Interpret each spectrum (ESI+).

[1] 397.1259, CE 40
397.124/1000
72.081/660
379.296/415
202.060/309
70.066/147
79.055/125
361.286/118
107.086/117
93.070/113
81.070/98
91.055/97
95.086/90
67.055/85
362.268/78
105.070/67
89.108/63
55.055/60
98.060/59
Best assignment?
Small ions: 107.086 C8H11+, 105.070 C8H9+, 98.060 C5H8NO+, 95.086 C7H11+, 93.070 C7H9+, 91.055 C7H7+, 89.108 C4H13N2+, 81.070 C6H9+, 79.055 C6H7+, 72.081 C4H10N+, 70.066 C4H8N+, 67.055 C5H7+, 55.055 C4H7+. Formula: undetermined. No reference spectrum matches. The spectrum may be mixed. Observed at 334 s.

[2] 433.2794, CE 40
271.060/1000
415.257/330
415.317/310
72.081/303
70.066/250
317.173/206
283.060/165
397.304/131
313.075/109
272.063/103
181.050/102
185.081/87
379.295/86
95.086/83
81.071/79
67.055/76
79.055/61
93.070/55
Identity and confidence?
Small ions: 95.086 C7H11+, 93.070 C7H9+, 81.071 C6H9+, 79.055 C6H7+, 72.081 C4H10N+, 70.066 C4H8N+, 67.055 C5H7+. Formula: undetermined. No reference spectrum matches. The spectrum may be mixed. Observed at 333 s.

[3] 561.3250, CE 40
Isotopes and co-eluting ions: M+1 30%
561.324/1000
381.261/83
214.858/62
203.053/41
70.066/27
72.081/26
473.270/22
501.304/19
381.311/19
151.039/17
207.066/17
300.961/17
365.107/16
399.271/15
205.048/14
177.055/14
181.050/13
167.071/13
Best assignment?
Mass differences fit C6H12O6 to 381.261. Small ions: 72.081 C4H10N+, 70.066 C4H8N+. Formula: undetermined. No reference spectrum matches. Observed at 334 s.

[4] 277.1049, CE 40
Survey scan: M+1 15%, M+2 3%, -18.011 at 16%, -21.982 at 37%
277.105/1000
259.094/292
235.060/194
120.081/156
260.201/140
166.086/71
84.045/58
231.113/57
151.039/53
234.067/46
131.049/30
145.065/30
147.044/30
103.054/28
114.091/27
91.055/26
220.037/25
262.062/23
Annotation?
Mass differences fit H2O to 259.094. Small ions: 120.081 C8H10N+, 114.091 C6H12NO+, 103.054 C8H7+, 91.055 C7H7+, 84.045 C4H6NO+. Formula: undetermined. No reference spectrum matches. Observed at 334 s.

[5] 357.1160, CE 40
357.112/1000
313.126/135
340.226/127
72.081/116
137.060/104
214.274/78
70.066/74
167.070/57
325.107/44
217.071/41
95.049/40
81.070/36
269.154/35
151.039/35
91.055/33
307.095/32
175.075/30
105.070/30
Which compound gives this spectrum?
Small ions: 105.070 C8H9+, 95.049 C6H7O+, 91.055 C7H7+, 81.070 C6H9+, 72.081 C4H10N+, 70.066 C4H8N+. Formula: undetermined. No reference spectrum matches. The spectrum may be mixed. Observed at 333 s.

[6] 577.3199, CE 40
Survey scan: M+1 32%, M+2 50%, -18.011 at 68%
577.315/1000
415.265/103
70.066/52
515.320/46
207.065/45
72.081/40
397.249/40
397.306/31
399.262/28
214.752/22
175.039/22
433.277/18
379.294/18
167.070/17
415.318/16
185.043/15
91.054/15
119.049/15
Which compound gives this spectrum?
Small ions: 91.054 C7H7+, 72.081 C4H10N+, 70.066 C4H8N+. Formula: undetermined. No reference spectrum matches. Observed at 333 s.

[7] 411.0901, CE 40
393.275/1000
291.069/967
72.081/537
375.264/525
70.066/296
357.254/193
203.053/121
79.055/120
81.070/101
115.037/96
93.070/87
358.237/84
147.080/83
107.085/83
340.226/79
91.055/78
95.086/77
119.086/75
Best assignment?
Small ions: 119.086 C9H11+, 107.085 C8H11+, 95.086 C7H11+, 93.070 C7H9+, 91.055 C7H7+, 81.070 C6H9+, 79.055 C6H7+, 72.081 C4H10N+, 70.066 C4H8N+. Formula: undetermined. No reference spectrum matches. The spectrum may be mixed. Observed at 333 s.

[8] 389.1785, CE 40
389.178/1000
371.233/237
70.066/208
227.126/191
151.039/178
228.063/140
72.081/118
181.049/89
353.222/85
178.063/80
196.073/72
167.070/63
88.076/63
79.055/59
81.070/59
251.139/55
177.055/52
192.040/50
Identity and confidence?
Mass differences fit C6H10O5 to 227.126. Small ions: 88.076 C4H10NO+, 81.070 C6H9+, 79.055 C6H7+, 72.081 C4H10N+, 70.066 C4H8N+. Formula: undetermined. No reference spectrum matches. The spectrum may be mixed. Observed at 333 s.

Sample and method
Species: Triticum aestivum
Instrument: Thermo Q Exactive HF-X Orbitrap
Material: grain
Strain: Zhoumai 22
Extract: 80% methanol
Method: positive polarity, C18
Sample: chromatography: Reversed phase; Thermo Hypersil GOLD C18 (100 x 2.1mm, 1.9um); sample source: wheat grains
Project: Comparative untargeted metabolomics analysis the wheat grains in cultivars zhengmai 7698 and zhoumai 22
